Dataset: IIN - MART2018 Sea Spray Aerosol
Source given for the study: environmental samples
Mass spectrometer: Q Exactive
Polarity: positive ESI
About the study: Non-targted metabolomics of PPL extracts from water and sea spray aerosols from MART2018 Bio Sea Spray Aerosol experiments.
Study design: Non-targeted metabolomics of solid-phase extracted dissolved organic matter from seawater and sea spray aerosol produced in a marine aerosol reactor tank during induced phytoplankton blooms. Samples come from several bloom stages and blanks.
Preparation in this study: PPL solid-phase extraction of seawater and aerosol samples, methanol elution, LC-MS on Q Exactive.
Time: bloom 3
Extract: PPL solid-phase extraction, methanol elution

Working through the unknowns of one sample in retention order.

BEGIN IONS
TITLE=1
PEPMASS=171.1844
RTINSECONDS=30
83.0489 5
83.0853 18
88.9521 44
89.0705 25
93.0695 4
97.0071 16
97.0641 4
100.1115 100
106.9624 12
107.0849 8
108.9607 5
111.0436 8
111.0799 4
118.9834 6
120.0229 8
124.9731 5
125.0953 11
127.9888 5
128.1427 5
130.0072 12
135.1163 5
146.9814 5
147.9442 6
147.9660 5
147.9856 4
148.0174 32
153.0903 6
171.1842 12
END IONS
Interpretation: Ion C10H23N2+, likely [M+H]+ of C10H22N2; structure open.

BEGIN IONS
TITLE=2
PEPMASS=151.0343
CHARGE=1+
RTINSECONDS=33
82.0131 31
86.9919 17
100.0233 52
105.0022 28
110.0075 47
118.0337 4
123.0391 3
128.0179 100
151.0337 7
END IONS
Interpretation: Likely magnesium adduct ion: MgC5H7N2O2+. (p = 0.79)

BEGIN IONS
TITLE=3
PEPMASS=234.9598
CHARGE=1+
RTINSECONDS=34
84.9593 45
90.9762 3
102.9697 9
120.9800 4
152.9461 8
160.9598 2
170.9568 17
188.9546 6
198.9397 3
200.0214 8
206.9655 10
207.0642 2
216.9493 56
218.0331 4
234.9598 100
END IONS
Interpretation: Likely inorganic or metal-containing ion. (p = 0.80)

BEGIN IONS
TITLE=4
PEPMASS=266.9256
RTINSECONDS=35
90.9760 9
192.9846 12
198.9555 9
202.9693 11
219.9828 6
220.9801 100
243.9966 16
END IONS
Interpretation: Likely inorganic or metal-containing ion. (p = 0.80)

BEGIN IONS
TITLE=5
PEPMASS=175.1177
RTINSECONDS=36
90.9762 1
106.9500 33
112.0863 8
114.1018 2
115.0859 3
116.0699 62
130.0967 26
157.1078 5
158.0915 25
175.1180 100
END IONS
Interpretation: Likely Arginine, NC(N)=NCCCC(N)C(=O)O (C6H14N4O2, [M+H]+). Likely class: Carboxylic acids and derivatives. (p = 0.85).
Fragment ions: 112.0863 C5H10N3+ | 115.0859 C5H11N2O+ | 116.0699 C5H10NO2+ | 130.0967 C5H12N3O+ | 157.1078 C6H13N4O+ | 158.0915 C6H12N3O2+ | 175.1180 precursor
Ranked candidates for C6H14N4O2 [M+H]+: Arginine, NC(N)=NCCCC(N)C(=O)O, p=85% | other, p=15%

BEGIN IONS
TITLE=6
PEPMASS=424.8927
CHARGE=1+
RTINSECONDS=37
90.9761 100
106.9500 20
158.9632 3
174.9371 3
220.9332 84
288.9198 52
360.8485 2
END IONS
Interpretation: Likely inorganic or metal-containing ion. (p = 0.80)

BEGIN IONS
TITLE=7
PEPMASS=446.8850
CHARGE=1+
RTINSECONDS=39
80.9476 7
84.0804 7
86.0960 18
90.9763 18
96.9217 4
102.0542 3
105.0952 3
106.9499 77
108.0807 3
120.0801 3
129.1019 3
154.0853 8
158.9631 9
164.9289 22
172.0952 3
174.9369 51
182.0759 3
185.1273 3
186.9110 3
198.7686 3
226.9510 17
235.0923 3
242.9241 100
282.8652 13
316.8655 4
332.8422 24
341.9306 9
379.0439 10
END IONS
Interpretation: Likely inorganic or metal-containing ion. (p = 0.80)

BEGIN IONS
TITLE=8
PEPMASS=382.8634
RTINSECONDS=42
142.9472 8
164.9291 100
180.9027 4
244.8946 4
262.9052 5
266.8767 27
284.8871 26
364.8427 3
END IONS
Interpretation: Likely inorganic or metal-containing ion. (p = 0.80)

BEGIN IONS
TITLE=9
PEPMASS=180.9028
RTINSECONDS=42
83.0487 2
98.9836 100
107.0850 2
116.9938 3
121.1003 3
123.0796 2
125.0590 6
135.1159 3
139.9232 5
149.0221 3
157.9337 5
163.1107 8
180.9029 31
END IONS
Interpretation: Unknown.

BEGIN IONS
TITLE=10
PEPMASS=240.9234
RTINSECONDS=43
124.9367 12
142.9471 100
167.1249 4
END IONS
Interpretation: Likely inorganic or metal-containing ion. (p = 0.80)

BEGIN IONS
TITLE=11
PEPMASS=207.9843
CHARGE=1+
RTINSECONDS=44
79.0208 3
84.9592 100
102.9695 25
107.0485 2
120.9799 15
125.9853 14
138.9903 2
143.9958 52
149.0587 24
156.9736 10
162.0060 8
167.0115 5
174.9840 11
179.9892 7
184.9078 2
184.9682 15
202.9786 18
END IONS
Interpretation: Likely inorganic or metal-containing ion. (p = 0.80)

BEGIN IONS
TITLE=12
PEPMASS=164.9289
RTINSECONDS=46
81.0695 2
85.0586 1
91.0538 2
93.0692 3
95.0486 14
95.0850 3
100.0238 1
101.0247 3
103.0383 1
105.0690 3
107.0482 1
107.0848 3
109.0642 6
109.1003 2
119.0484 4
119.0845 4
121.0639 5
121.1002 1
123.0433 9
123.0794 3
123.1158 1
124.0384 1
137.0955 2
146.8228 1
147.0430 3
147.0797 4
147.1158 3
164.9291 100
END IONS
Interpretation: Unassigned.

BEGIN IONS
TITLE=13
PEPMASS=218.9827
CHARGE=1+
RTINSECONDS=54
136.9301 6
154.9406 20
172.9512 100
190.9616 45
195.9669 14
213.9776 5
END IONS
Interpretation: Likely inorganic or metal-containing ion. (p = 0.80)

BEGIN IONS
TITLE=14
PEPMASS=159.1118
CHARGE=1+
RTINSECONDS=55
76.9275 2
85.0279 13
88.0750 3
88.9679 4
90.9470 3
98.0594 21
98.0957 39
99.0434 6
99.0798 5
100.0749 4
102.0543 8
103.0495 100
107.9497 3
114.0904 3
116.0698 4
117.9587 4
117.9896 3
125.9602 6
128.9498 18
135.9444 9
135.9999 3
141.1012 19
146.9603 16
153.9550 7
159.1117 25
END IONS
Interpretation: Ion C7H15N2O2+, likely [M+H]+ of C7H14N2O2; structure open. (p = 0.88).
Fragment ions: 85.0279 C4H5O2+ | 98.0594 C5H8NO+ | 98.0957 C6H12N+ | 99.0434 C5H7O2+ | 99.0798 C6H11O+ | 100.0749 C5H10NO+ | 102.0543 C4H8NO2+ | 103.0495 C3H7N2O2+ | 116.0698 C5H10NO2+ | 141.1012 C7H13N2O+ | 159.1117 precursor

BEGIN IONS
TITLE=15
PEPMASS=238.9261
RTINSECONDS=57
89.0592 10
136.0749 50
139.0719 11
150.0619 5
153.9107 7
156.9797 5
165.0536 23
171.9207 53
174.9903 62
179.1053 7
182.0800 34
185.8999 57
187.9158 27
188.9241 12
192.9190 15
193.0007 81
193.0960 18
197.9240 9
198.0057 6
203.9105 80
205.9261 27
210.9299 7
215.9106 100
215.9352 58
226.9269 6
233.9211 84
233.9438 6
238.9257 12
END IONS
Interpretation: No confident match or formula.

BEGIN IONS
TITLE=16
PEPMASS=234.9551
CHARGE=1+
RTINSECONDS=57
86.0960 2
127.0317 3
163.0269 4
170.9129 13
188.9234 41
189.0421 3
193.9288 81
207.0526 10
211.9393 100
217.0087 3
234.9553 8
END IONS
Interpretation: Likely inorganic or metal-containing ion. (p = 0.80)

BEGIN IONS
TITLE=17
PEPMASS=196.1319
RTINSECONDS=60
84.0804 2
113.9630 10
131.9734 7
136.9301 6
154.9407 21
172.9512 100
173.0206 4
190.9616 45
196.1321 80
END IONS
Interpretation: Composition C11H18NO2+; not identified further. A better scan would help confirm this. Much of the strong signal is not assigned to this ion.

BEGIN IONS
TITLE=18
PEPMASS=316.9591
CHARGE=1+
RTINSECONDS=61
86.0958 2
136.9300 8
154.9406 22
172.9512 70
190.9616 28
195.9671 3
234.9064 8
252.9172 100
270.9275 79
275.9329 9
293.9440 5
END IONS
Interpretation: Likely inorganic or metal-containing ion. (p = 0.80)

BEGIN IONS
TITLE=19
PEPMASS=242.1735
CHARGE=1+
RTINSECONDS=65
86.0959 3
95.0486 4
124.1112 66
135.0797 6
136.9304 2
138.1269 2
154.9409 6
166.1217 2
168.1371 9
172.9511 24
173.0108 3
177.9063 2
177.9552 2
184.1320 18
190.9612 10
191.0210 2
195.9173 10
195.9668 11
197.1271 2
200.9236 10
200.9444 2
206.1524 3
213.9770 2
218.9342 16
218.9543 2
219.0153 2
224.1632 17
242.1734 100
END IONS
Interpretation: Ion formula probably C13H24NO3+. A better scan would help confirm this. (p = 0.82).
Fragment ions: 86.0959 C5H12N+ | 95.0486 C6H7O+ | 124.1112 C8H14N+ | 168.1371 C10H18NO+ | 184.1320 C10H18NO2+ | 224.1632 C13H22NO2+ | 242.1734 precursor
